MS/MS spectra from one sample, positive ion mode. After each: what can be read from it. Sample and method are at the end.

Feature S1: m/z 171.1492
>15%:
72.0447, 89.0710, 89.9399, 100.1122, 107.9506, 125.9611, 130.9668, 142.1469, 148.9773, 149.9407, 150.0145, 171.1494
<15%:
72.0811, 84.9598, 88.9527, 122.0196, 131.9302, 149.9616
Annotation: Likely formula C9H18N2O ([M+H]+, ion C9H19N2O+). Some main peaks are unassigned, so the spectrum may be mixed. tR 1.6 min.

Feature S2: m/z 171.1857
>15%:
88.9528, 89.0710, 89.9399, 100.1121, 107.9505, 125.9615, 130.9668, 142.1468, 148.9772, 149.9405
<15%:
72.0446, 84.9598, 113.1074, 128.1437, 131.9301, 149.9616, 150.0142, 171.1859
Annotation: Likely formula C10H22N2 ([M+H]+, ion C10H23N2+). Some main peaks are unassigned, so the spectrum may be mixed. tR 1.6 min.

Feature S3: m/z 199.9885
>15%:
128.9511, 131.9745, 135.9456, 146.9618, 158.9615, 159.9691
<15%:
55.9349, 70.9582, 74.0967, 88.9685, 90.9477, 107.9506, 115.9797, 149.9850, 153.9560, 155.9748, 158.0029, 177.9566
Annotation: Likely inorganic or metal-containing ion. tR 1.6 min.

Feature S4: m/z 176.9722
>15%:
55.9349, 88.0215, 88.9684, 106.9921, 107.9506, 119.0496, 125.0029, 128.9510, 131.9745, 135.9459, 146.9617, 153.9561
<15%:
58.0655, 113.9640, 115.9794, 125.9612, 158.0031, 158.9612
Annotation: Likely inorganic or metal-containing ion. tR 1.6 min.

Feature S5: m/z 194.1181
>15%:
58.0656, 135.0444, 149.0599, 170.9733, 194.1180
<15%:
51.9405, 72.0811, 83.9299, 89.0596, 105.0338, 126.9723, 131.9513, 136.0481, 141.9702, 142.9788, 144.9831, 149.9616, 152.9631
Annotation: Ion formula probably C11H16NO2+. tR 1.6 min.
Peak formulas, by exact mass: 58.0656 C3H8N+; 72.0811 C4H10N+; 105.0338 C7H5O+; 135.0444 C8H7O2+; 149.0599 C9H9O2+; 194.1180 C11H16NO2+ (precursor)
Possible structures for C11H16NO2 [M]+ (probability): (3-carboxyphenyl)methyl-trimethylazanium, C[N+](C)(C)Cc1cccc(C(=O)O)c1, p=47%; (4-carboxyphenyl)methyl-trimethylazanium, C[N+](C)(C)Cc1ccc(C(=O)O)cc1, p=5%; something else, p=48%

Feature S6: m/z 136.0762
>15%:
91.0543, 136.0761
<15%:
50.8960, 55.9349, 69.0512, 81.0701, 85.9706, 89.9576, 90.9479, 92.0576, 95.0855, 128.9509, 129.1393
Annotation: Composition C8H10NO+; not identified further. This scan alone may not settle the call. tR 1.8 min.
Peak formulas, by exact mass: 81.0701 C6H9+; 91.0543 C7H7+; 136.0761 C8H10NO+ (precursor)

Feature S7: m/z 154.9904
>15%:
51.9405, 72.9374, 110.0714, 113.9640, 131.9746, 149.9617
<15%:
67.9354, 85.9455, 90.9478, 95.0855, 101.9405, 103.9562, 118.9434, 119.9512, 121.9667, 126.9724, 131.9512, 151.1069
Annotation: Likely inorganic or metal-containing ion. tR 1.8 min.

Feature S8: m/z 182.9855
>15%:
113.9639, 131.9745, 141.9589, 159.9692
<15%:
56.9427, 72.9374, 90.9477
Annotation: Likely inorganic or metal-containing ion. tR 1.8 min.

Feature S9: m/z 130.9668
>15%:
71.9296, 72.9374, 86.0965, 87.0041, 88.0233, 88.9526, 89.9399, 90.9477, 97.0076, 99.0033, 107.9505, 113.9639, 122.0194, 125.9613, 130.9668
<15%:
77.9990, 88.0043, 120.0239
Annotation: Likely iron adduct ion: FeC2H5NO2+. tR 1.8 min.

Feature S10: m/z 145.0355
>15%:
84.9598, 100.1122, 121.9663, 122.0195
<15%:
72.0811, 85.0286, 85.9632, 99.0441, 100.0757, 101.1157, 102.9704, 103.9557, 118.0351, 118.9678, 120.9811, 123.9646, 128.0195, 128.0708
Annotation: By mass alone: 99.0441 C5H7O2+, 85.0286 C4H5O2+. tR 1.9 min.

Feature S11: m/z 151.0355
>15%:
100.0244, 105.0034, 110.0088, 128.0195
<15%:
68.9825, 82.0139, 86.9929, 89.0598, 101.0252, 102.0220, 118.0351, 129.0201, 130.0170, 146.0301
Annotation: Likely magnesium adduct ion: MgC5H7N2O2+. tR 1.9 min.

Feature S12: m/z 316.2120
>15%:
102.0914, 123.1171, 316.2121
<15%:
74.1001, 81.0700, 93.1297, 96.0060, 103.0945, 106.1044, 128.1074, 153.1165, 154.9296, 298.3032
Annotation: Likely formula C16H29NO5 ([M+H]+, ion C16H30NO5+). Likely class: Fatty Acyls. tR 2.1 min.
Peak formulas, by exact mass: 81.0700 C6H9+; 102.0914 C5H12NO+; 123.1171 C9H15+; 316.2121 C16H30NO5+ (precursor)
Possible structures for C16H29NO5 [M+H]+ (probability): COC(=O)CCC(=O)OCCN1C(C)(C)CC(O)CC1(C)C, p=11%; CC1(C)CC(OC(=O)CCCC(=O)O)CC(C)(C)N1CCO (in silico), p=3%; COC(=O)CCC(=O)OC1CC(C)(C)N(CCO)C(C)(C)C1 (in silico), p=3%; something else, p=83%

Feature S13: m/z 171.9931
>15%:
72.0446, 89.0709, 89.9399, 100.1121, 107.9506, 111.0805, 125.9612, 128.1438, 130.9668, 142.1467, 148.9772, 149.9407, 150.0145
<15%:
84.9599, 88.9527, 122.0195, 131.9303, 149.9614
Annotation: Likely inorganic or metal-containing ion. tR 2.1 min.

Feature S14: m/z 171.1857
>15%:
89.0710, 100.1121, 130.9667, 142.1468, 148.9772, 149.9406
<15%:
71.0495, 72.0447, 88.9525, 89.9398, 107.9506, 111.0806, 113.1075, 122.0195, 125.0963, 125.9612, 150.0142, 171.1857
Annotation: Composition C10H23N2+; not identified further. This scan alone may not settle the call. Some main peaks are unassigned, so the spectrum may be mixed. tR 2.1 min.

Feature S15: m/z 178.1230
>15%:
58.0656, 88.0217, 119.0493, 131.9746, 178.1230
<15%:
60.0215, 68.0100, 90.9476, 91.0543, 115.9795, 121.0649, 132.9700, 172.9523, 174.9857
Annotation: Composition C11H16NO+; not identified further. This scan alone may not settle the call. tR 2.1 min.

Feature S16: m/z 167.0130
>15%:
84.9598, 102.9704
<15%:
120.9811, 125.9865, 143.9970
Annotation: Likely inorganic or metal-containing ion. tR 2.1 min.

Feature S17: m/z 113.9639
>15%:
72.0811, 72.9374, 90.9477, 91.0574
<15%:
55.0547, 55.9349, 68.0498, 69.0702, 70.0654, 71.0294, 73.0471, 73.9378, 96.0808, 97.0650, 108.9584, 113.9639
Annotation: Likely iron adduct ion: FeC2H4NO+. tR 2.1 min.

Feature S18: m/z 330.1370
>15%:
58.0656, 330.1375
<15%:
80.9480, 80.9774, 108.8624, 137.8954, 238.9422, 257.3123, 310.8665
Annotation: Ranked ion formulas (unconfirmed): C18H21ClN3O+ (43% of fragment height); C15H24NO5S+ (43% of fragment height). By mass alone: 58.0656 C3H8N+. tR 2.1 min.

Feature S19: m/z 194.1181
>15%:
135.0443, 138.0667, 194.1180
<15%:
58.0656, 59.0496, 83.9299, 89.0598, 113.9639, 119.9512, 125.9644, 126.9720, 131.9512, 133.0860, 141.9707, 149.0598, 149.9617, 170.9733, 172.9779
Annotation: Composition C11H16NO2+; not identified further. This scan alone may not settle the call. tR 2.2 min.
Peak formulas, by exact mass: 58.0656 C3H8N+; 59.0496 C3H7O+; 135.0443 C8H7O2+; 149.0598 C9H9O2+; 194.1180 C11H16NO2+ (precursor)

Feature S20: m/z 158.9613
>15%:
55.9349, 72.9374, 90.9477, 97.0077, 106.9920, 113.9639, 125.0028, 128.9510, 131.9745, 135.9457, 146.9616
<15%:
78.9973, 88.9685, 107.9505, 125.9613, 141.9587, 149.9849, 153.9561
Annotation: Likely inorganic or metal-containing ion. tR 2.2 min.

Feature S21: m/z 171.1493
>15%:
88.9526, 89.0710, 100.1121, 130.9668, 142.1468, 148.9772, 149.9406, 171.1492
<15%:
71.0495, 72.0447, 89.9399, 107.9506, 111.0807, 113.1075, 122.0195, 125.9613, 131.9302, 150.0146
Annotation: Likely formula C9H18N2O ([M+H]+, ion C9H19N2O+). Some main peaks are unassigned, so the spectrum may be mixed. tR 2.2 min.

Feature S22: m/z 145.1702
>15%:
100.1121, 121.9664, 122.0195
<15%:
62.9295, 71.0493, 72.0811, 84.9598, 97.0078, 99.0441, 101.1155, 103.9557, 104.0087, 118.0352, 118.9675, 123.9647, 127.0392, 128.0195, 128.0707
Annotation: Likely formula C8H20N2 ([M+H]+, ion C8H21N2+). Some main peaks are unassigned, so the spectrum may be mixed. tR 2.2 min.

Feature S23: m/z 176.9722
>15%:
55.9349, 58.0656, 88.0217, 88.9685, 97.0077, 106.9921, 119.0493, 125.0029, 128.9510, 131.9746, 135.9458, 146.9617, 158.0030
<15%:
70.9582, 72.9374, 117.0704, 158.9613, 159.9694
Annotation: Likely iron adduct ion: FeC3H7NO4+. tR 2.2 min.

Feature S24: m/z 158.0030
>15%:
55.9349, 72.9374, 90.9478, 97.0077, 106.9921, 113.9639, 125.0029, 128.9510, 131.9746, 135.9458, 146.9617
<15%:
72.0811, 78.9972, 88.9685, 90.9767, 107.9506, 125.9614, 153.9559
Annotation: Likely inorganic or metal-containing ion. This scan alone may not settle the call. tR 2.4 min.

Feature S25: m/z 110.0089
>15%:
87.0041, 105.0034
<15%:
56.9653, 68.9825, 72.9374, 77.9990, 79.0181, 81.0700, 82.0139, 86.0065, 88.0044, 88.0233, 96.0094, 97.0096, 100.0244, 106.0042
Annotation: Likely magnesium adduct ion: MgC3H4NO2+. tR 2.4 min.

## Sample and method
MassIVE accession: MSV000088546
